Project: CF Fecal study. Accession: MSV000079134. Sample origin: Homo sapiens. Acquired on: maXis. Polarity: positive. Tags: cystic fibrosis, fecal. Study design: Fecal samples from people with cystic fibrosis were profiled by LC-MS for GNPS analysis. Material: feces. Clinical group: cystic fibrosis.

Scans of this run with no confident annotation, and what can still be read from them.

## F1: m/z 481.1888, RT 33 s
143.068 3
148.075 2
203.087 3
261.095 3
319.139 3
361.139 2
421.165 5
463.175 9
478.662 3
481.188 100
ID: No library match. Formula candidates: C23H28F3N4O2S+ (score 0.09, explains 91%).

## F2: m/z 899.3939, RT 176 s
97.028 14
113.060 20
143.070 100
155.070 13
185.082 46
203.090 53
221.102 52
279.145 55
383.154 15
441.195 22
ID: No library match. No formula scored well. Fragments with one fitting formula: 143.070 C7H11O3+, 113.060 C6H9O2+.

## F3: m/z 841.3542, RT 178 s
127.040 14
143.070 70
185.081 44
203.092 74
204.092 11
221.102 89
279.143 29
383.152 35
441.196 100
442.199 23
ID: Ion C33H61O24+, likely [M+H]+ of C33H60O24; structure open.
Peak assignments: 127.040 C6H7O3+ | 143.070 C7H11O3+ | 185.081 C9H13O4+ | 203.092 C9H15O5+ | 221.102 C9H17O6+ | 279.143 C12H23O7+ | 441.196 C18H33O12+

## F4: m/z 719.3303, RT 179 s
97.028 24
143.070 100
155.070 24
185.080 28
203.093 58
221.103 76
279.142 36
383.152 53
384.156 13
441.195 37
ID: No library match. No formula scored well. Fragments with one fitting formula: 155.070 C8H11O3+.

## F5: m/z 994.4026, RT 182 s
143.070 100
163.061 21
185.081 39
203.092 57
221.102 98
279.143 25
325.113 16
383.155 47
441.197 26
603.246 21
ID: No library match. No formula scored well. Fragments with one fitting formula: 143.070 C7H11O3+.

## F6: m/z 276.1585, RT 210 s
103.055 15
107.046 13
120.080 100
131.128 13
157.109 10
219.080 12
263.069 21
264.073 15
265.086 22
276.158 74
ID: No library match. No formula scored well. Fragments with one fitting formula: 131.128 C5H15N4+, 120.080 C8H10N+.

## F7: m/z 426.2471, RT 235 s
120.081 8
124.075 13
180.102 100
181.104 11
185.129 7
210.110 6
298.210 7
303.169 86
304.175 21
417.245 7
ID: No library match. No formula scored well. Fragments with one fitting formula: 120.081 C8H10N+.

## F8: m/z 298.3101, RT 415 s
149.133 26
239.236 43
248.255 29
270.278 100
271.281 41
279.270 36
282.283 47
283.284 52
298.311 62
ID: Ion C19H40NO+, likely [M+H]+ of C19H39NO; structure open.

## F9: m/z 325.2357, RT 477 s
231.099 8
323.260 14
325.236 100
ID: Composition C17H34NaO4+; not identified further. Another ion of the same compound would help confirm this.

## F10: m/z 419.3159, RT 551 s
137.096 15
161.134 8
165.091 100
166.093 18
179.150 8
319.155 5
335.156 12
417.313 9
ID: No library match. Formula candidates: C26H43O4+ (score 0.61, explains 42%). The first would be C26H42O4 as [M+H]+. Assuming C26H43O4+: main product ions: 165.091 C10H13O2+, 137.096 C9H13O+.

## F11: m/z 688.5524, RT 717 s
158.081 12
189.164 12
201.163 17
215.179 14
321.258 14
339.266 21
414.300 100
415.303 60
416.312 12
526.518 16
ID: Tentatively CCCCCCCCCCCCCCCC(=O)OC1CCC2(C)C(CCC3C2CC(O)C2(C)C(C(C)CCC(=O)NCC(=O)O)CCC32)C1 or a related isomer (C42H73NO6, [M+H]+). Likely class: Steroids and steroid derivatives.
Chance of each structure for C42H73NO6 [M+H]+: CCCCCCCCCCCCCCCC(=O)OC1CCC2(C)C(CCC3C2CC(O)C2(C)C(C(C)CCC(=O)NCC(=O)O)CCC32)C1 (0.20) | CCCCCCCCCCCCCCCC(=O)OC1CC2C(CCC3CC(O)CCC32C)C2CCC(C(C)CCC(=O)NCC(=O)O)C12C (in silico) (0.07) | CCCCCCCCCCCCCCCC(=O)OC1CC2CC(O)CCC2(C)C2CCC3(C)C(C(C)CCC(=O)NCC(=O)O)CCC3C12 (in silico) (0.03) | none of these (0.70)
Peak assignments: 158.081 C7H12NO3+ | 189.164 C14H21+ | 201.163 C15H21+ | 215.179 C16H23+ | 321.258 C24H33+ | 339.266 C24H35O+ | 414.300 C26H40NO3+ | 415.303 C23H43O6+ | 526.518 C33H68NO3+

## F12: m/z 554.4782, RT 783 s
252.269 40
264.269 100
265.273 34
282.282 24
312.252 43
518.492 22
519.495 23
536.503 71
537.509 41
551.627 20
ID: Tentatively CC(C)CCCCCCCCCCCC(=O)OC(CCCCCCCCCCC(C)C)CC(=O)NCC(=O)O or a related isomer (C33H63NO5, [M+H]+). Much of the strong signal is not assigned to this ion.
